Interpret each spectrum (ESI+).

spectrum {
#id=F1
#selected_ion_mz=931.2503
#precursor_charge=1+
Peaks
127.0390; 4 [C6H7O3+]
153.0180; 4 [C7H5O4+]
181.0495; 30 [C9H9O4+]
365.0657; 4 [C20H13O7+]
394.0690; 3
395.0759; 15 [C21H15O8+]
407.0758; 46 [C22H15O8+]
421.0906; 8 [C23H17O8+]
427.1020; 6 [C22H19O9+]
439.1037; 7 [C23H19O9+]
449.0867; 23 [C24H17O9+]
481.1129; 51 [C25H21O10+]
533.1061; 7 [C28H21O11+]
607.1443; 100 [C31H27O13+]
}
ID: Tentative composition C43H47O23+. tR 252 s.

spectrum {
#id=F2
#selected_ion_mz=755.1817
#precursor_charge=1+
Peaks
127.0391; 4 [C6H7O3+]
153.0177; 9 [C7H5O4+]
181.0495; 100 [C9H9O4+]
353.0648; 4
365.0652; 5 [C20H13O7+]
395.0759; 24 [C21H15O8+]
407.0764; 28 [C22H15O8+]
413.0847; 6
421.0912; 4 [C23H17O8+]
425.0859; 15 [C22H17O9+]
449.0871; 12 [C24H17O9+]
467.0963; 15 [C24H19O10+]
575.1179; 7 [C30H23O12+]
593.1286; 29 [C30H25O13+]
}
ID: Ion C36H35O18+, likely [M+H]+ of C36H34O18; structure open. tR 247 s.

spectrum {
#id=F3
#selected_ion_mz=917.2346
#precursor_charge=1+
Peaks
127.0387; 2
153.0178; 5 [C7H5O4+]
181.0494; 100 [C9H9O4+]
353.0643; 3
395.0759; 32 [C21H15O8+]
407.0759; 14 [C22H15O8+]
413.0869; 9 [C21H17O9+]
425.0872; 11 [C22H17O9+]
439.1024; 5 [C23H19O9+]
449.0890; 10 [C24H17O9+]
467.0966; 4 [C24H19O10+]
575.1169; 5 [C30H23O12+]
593.1282; 58 [C30H25O13+]
}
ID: Tentative composition C42H45O23+. tR 250 s.

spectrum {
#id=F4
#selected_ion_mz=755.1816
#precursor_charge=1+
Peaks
127.0391; 6 [C6H7O3+]
153.0181; 11 [C7H5O4+]
181.0494; 100 [C9H9O4+]
353.0643; 5 [C19H13O7+]
365.0648; 5 [C20H13O7+]
394.0683; 4
395.0756; 27 [C21H15O8+]
407.0758; 35 [C22H15O8+]
413.0869; 9 [C21H17O9+]
425.0861; 19 [C22H17O9+]
449.0860; 23 [C24H17O9+]
467.0972; 40 [C24H19O10+]
575.1145; 7
593.1284; 48 [C30H25O13+]
}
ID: Ion C36H35O18+, likely [M+H]+ of C36H34O18; structure open. tR 251 s.

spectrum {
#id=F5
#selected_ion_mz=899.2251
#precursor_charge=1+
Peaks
153.0182; 9 [C7H5O4+]
181.0494; 9 [C9H9O4+]
203.0335; 2
365.0660; 3
395.0743; 2
407.0759; 100 [C22H15O8+]
425.0868; 6 [C22H17O9+]
449.0862; 16 [C24H17O9+]
551.1180; 6 [C28H23O12+]
569.1291; 34 [C28H25O13+]
575.1185; 12 [C30H23O12+]
}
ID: Ion C42H43O22+, likely [M+H]+ of C42H42O22; structure open. tR 252 s.

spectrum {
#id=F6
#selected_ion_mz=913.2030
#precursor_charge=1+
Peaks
85.0289; 7 [C4H5O2+]
153.0185; 13 [C7H5O4+]
327.0495; 31 [C17H11O7+]
375.0500; 12 [C21H11O7+]
417.0608; 25 [C23H13O8+]
437.0866; 20 [C23H17O9+]
445.0551; 64 [C24H13O9+]
463.0655; 15 [C24H15O10+]
498.0590; 8
511.0662; 38 [C28H15O10+]
529.0775; 16 [C28H17O11+]
553.0767; 37 [C30H17O11+]
571.0868; 64 [C30H19O12+]
589.0973; 100 [C30H21O13+]
}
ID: Tentative composition C42H41O23+. tR 247 s.

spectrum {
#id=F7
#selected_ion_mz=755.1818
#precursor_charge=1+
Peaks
127.0391; 4 [C6H7O3+]
153.0181; 7 [C7H5O4+]
181.0494; 100 [C9H9O4+]
365.0672; 3
395.0759; 28 [C21H15O8+]
407.0752; 25 [C22H15O8+]
413.0865; 7 [C21H17O9+]
421.0909; 3
425.0869; 15 [C22H17O9+]
449.0859; 13 [C24H17O9+]
467.0977; 13 [C24H19O10+]
557.1100; 6 [C30H21O11+]
575.1168; 10 [C30H23O12+]
593.1281; 37 [C30H25O13+]
}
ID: Ion C36H35O18+, likely [M+H]+ of C36H34O18; structure open. tR 249 s.

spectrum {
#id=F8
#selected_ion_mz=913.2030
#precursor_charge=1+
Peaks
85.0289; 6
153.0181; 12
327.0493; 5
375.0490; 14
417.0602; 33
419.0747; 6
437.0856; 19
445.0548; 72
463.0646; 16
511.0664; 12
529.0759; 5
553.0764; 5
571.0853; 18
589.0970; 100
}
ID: Neutral losses: C12H20O10 to 589.0970. Low-mass fragments fit 85.0289 C4H5O2+. No confident formula. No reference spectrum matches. tR 251 s.

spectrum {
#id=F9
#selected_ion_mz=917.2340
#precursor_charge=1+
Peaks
153.0181; 4 [C7H5O4+]
181.0494; 100 [C9H9O4+]
353.0655; 3
395.0758; 37 [C21H15O8+]
407.0751; 9 [C22H15O8+]
413.0860; 10 [C21H17O9+]
425.0849; 4
439.1025; 6 [C23H19O9+]
449.0862; 9 [C24H17O9+]
467.0976; 6 [C24H19O10+]
557.1084; 2
575.1190; 4
593.1286; 48 [C30H25O13+]
}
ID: Tentative composition C42H45O23+. tR 251 s.

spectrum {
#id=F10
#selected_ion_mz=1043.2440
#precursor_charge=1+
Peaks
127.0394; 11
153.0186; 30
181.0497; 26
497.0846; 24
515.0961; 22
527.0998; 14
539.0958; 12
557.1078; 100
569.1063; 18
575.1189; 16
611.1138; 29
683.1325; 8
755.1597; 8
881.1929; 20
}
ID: Neutral losses: C6H10O5 to 881.1929. Low-mass fragments fit 127.0394 C6H7O3+. No confident formula. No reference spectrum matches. tR 251 s.

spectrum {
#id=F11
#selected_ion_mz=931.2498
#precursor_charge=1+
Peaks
127.0391; 3
153.0183; 3
181.0494; 43 [C9H9O4+]
394.0675; 4
395.0758; 25 [C21H15O8+]
407.0757; 44 [C22H15O8+]
421.0918; 5 [C23H17O8+]
427.1027; 7 [C22H19O9+]
439.1019; 8 [C23H19O9+]
449.0867; 22 [C24H17O9+]
453.1178; 4
481.1126; 50 [C25H21O10+]
533.1091; 9 [C28H21O11+]
607.1443; 100 [C31H27O13+]
}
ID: Tentative composition C43H47O23+. tR 248 s.

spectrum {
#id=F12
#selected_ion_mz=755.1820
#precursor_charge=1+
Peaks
127.0387; 6 [C6H7O3+]
153.0182; 9 [C7H5O4+]
181.0494; 100 [C9H9O4+]
353.0652; 4 [C19H13O7+]
365.0669; 6 [C20H13O7+]
389.0657; 4 [C22H13O7+]
395.0761; 25 [C21H15O8+]
407.0762; 29 [C22H15O8+]
413.0867; 6 [C21H17O9+]
425.0869; 17 [C22H17O9+]
449.0869; 16 [C24H17O9+]
467.0957; 19 [C24H19O10+]
575.1182; 7 [C30H23O12+]
593.1274; 31 [C30H25O13+]
}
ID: Ion C36H35O18+, likely [M+H]+ of C36H34O18; structure open. tR 246 s.

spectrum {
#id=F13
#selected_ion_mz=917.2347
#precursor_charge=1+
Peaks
127.0388; 2
153.0179; 3
181.0494; 100 [C9H9O4+]
353.0647; 3
395.0757; 31 [C21H15O8+]
407.0767; 12 [C22H15O8+]
413.0857; 9 [C21H17O9+]
425.0857; 7 [C22H17O9+]
439.1015; 6 [C23H19O9+]
449.0865; 8 [C24H17O9+]
467.0965; 6 [C24H19O10+]
575.1172; 4
593.1285; 51 [C30H25O13+]
}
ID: Tentative composition C42H45O23+. tR 247 s.

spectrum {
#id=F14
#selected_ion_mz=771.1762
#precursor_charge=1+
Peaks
153.0182; 100 [C7H5O4+]
165.0547; 44 [C9H9O3+]
181.0492; 17 [C9H9O4+]
221.0436; 11 [C11H9O5+]
235.0601; 24 [C12H11O5+]
261.0392; 50 [C13H9O6+]
381.0602; 12 [C20H13O8+]
405.0598; 43 [C22H13O8+]
411.0707; 13 [C21H15O9+]
423.0709; 72 [C22H15O9+]
441.0814; 84 [C22H17O10+]
447.0708; 15 [C24H15O9+]
465.0814; 53 [C24H17O10+]
483.0916; 28 [C24H19O11+]
}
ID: Ion C36H35O19+, likely [M+H]+ of C36H34O19; structure open. tR 249 s.

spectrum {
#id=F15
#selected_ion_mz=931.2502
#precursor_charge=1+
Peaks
127.0390; 4 [C6H7O3+]
153.0182; 4 [C7H5O4+]
181.0494; 60 [C9H9O4+]
394.0677; 4
395.0758; 39 [C21H15O8+]
407.0756; 42 [C22H15O8+]
421.0913; 5 [C23H17O8+]
427.1016; 10 [C22H19O9+]
439.1034; 11 [C23H19O9+]
449.0851; 22 [C24H17O9+]
453.1218; 6
481.1127; 51 [C25H21O10+]
533.1089; 7 [C28H21O11+]
607.1439; 100 [C31H27O13+]
}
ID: Tentative composition C43H47O23+. tR 251 s.

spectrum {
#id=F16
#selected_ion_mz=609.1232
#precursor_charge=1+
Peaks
153.0182; 49 [C7H5O4+]
165.0547; 66 [C9H9O3+]
195.0648; 10 [C10H11O4+]
217.0487; 8 [C12H9O4+]
235.0595; 31 [C12H11O5+]
261.0395; 22 [C13H9O6+]
301.1069; 100 [C17H17O5+]
381.0614; 12 [C20H13O8+]
405.0595; 24 [C22H13O8+]
409.0909; 9 [C22H17O8+]
423.0704; 38 [C22H15O9+]
441.0805; 39 [C22H17O10+]
451.1014; 13 [C24H19O9+]
465.0834; 14 [C24H17O10+]
}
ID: Ion C30H25O14+, likely [M+H]+ of C30H24O14; structure open. tR 251 s.
Candidates for C30H24O14 [M+H]+, with the chance of each: O=C1C(O)=C2c3c(C4Oc5cc(O)cc(O)c5CC4O)cc(O)c(O)c3OC23CC1(O)OC1Cc2c(O)cc(O)cc2OC13 (0.07) | Oc1cc(O)c2c(c1)OC1(c3cc(O)c(O)c(O)c3)Oc3cc4c(c(O)c3C2C1O)CC(O)C(c1cc(O)c(O)c(O)c1)O4 (0.04) | none of these (0.89)

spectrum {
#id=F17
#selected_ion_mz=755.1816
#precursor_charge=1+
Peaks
127.0390; 6 [C6H7O3+]
153.0181; 10 [C7H5O4+]
181.0494; 100 [C9H9O4+]
365.0665; 4 [C20H13O7+]
389.0654; 6 [C22H13O7+]
395.0760; 26 [C21H15O8+]
407.0760; 35 [C22H15O8+]
413.0858; 10 [C21H17O9+]
425.0858; 14 [C22H17O9+]
439.1037; 4 [C23H19O9+]
449.0866; 20 [C24H17O9+]
467.0970; 24 [C24H19O10+]
575.1180; 6 [C30H23O12+]
593.1291; 42 [C30H25O13+]
}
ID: Ion C36H35O18+, likely [M+H]+ of C36H34O18; structure open. tR 253 s.

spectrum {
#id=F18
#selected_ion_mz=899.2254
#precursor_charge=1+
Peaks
153.0185; 12 [C7H5O4+]
181.0496; 25 [C9H9O4+]
193.0131; 7 [C9H5O5+]
283.0580; 3
395.0746; 4 [C21H15O8+]
407.0759; 100 [C22H15O8+]
425.0849; 5
427.0667; 5 [C21H15O10+]
449.0865; 17 [C24H17O9+]
551.1207; 4 [C28H23O12+]
557.1129; 3
569.1293; 43 [C28H25O13+]
575.1172; 19 [C30H23O12+]
605.0875; 5
}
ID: Ion C42H43O22+, likely [M+H]+ of C42H42O22; structure open. tR 251 s.

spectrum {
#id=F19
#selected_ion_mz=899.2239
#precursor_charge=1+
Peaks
85.0289; 8 [C4H5O2+]
153.0181; 23 [C7H5O4+]
181.0499; 37 [C9H9O4+]
193.0131; 12 [C9H5O5+]
283.0602; 8 [C16H11O5+]
395.0781; 11 [C21H15O8+]
407.0760; 100 [C22H15O8+]
423.0683; 14
427.0666; 8 [C21H15O10+]
449.0867; 30 [C24H17O9+]
465.0789; 14
569.1298; 48 [C28H25O13+]
575.1179; 29 [C30H23O12+]
591.1129; 61 [C30H23O13+]
}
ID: Ion C42H43O22+, likely [M+H]+ of C42H42O22; structure open. tR 254 s.

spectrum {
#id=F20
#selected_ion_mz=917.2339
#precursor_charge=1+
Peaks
127.0392; 6 [C6H7O3+]
153.0181; 12 [C7H5O4+]
181.0494; 75 [C9H9O4+]
389.0639; 6
395.0760; 18 [C21H15O8+]
407.0755; 39 [C22H15O8+]
421.0905; 5 [C23H17O8+]
425.0865; 14 [C22H17O9+]
431.0766; 8 [C24H15O8+]
449.0864; 28 [C24H17O9+]
467.0989; 7 [C24H19O10+]
515.0955; 6 [C28H19O10+]
575.1216; 11 [C30H23O12+]
593.1286; 100 [C30H25O13+]
}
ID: Tentative composition C42H45O23+. tR 254 s.

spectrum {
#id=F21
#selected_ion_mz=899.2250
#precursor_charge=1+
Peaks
85.0290; 4
153.0182; 18 [C7H5O4+]
181.0496; 7 [C9H9O4+]
407.0762; 100 [C22H15O8+]
423.0694; 4 [C22H15O9+]
425.0865; 7 [C22H17O9+]
427.0635; 4
449.0882; 8 [C24H17O9+]
465.0826; 6 [C24H17O10+]
551.1164; 6 [C28H23O12+]
569.1290; 68 [C28H25O13+]
575.1177; 16 [C30H23O12+]
591.1133; 20 [C30H23O13+]
731.1823; 5 [C34H35O18+]
}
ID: Ion C42H43O22+, likely [M+H]+ of C42H42O22; structure open. tR 246 s.

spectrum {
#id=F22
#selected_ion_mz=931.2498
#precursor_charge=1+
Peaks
127.0392; 4 [C6H7O3+]
181.0494; 31 [C9H9O4+]
365.0655; 3
379.0815; 3
394.0683; 4
395.0755; 12 [C21H15O8+]
407.0759; 46 [C22H15O8+]
421.0911; 6 [C23H17O8+]
427.1015; 8 [C22H19O9+]
439.1008; 7 [C23H19O9+]
449.0862; 25 [C24H17O9+]
481.1127; 50 [C25H21O10+]
533.1079; 9 [C28H21O11+]
607.1442; 100 [C31H27O13+]
}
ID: Tentative composition C43H47O23+. tR 253 s.

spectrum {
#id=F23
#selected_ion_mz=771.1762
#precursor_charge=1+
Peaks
153.0182; 100 [C7H5O4+]
165.0547; 69 [C9H9O3+]
181.0496; 14 [C9H9O4+]
221.0439; 11 [C11H9O5+]
235.0601; 29 [C12H11O5+]
261.0391; 47 [C13H9O6+]
381.0610; 11 [C20H13O8+]
405.0598; 33 [C22H13O8+]
419.0744; 11
423.0708; 65 [C22H15O9+]
441.0815; 85 [C22H17O10+]
447.0708; 13 [C24H15O9+]
465.0812; 56 [C24H17O10+]
483.0929; 28 [C24H19O11+]
}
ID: Ion C36H35O19+, likely [M+H]+ of C36H34O19; structure open. tR 250 s.

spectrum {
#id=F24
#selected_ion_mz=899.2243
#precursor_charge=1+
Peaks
85.0289; 10 [C4H5O2+]
153.0179; 21 [C7H5O4+]
181.0495; 14 [C9H9O4+]
407.0761; 100 [C22H15O8+]
423.0731; 11 [C22H15O9+]
425.0863; 9 [C22H17O9+]
427.0663; 10 [C21H15O10+]
449.0853; 16 [C24H17O9+]
465.0835; 18 [C24H17O10+]
551.1175; 10 [C28H23O12+]
569.1288; 88 [C28H25O13+]
575.1209; 25 [C30H23O12+]
591.1136; 80 [C30H23O13+]
731.1756; 9 [C41H31O13+]
}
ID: Ion C42H43O22+, likely [M+H]+ of C42H42O22; structure open. tR 249 s.

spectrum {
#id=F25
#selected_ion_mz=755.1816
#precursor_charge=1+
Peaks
127.0391; 7 [C6H7O3+]
153.0181; 15 [C7H5O4+]
181.0494; 100 [C9H9O4+]
365.0657; 5 [C20H13O7+]
389.0646; 7 [C22H13O7+]
395.0760; 29 [C21H15O8+]
407.0758; 38 [C22H15O8+]
413.0866; 10 [C21H17O9+]
425.0860; 16 [C22H17O9+]
449.0862; 21 [C24H17O9+]
467.0977; 26 [C24H19O10+]
557.1092; 4 [C30H21O11+]
575.1159; 7
593.1282; 45 [C30H25O13+]
}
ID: Ion C36H35O18+, likely [M+H]+ of C36H34O18; structure open. tR 252 s.

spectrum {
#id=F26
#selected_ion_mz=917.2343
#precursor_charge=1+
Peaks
127.0391; 4
153.0188; 5 [C7H5O4+]
181.0494; 100 [C9H9O4+]
353.0662; 2
395.0761; 33 [C21H15O8+]
407.0766; 15 [C22H15O8+]
413.0866; 10 [C21H17O9+]
425.0865; 13 [C22H17O9+]
439.1008; 5 [C23H19O9+]
449.0855; 10 [C24H17O9+]
467.0957; 7 [C24H19O10+]
557.1068; 3
575.1151; 5
593.1285; 69 [C30H25O13+]
}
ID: Tentative composition C42H45O23+. tR 248 s.

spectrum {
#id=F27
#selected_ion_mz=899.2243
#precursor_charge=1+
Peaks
71.0498; 7 [C4H7O+]
85.0289; 10 [C4H5O2+]
137.0231; 12 [C7H5O3+]
153.0180; 19 [C7H5O4+]
405.0583; 9
407.0759; 64 [C22H15O8+]
423.0702; 19 [C22H15O9+]
425.0845; 5
449.0861; 6 [C24H17O9+]
465.0814; 29 [C24H17O10+]
569.1293; 52 [C28H25O13+]
575.1204; 13 [C30H23O12+]
591.1130; 100 [C30H23O13+]
615.1146; 7 [C32H23O13+]
}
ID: Tentative composition C42H43O22+. tR 248 s.

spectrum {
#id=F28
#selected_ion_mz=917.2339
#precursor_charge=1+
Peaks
127.0389; 7 [C6H7O3+]
153.0182; 13 [C7H5O4+]
181.0493; 89 [C9H9O4+]
389.0658; 7 [C22H13O7+]
395.0765; 23 [C21H15O8+]
407.0759; 37 [C22H15O8+]
413.0846; 7
425.0866; 16 [C22H17O9+]
431.0754; 8 [C24H15O8+]
449.0864; 34 [C24H17O9+]
467.0962; 4 [C24H19O10+]
515.0958; 4 [C28H19O10+]
575.1180; 11 [C30H23O12+]
593.1290; 100 [C30H25O13+]
}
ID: Tentative composition C42H45O23+. tR 252 s.

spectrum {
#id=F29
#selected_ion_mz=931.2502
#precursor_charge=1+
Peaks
127.0392; 4
181.0495; 13 [C9H9O4+]
365.0652; 3
394.0686; 4
395.0759; 6 [C21H15O8+]
407.0759; 49 [C22H15O8+]
421.0918; 6 [C23H17O8+]
427.1041; 3
439.1017; 8 [C23H19O9+]
449.0865; 27 [C24H17O9+]
481.1129; 56 [C25H21O10+]
520.0984; 4
533.1075; 11 [C28H21O11+]
607.1442; 100 [C31H27O13+]
}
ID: Tentative composition C43H47O23+. tR 247 s.

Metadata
Sample origin: Malus domestica
Mass spectrometer: Orbitrap Fusion
Material: leaf
Setting: botanical garden, adult live plants
Title: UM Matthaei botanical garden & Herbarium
Keywords: Plant peptides
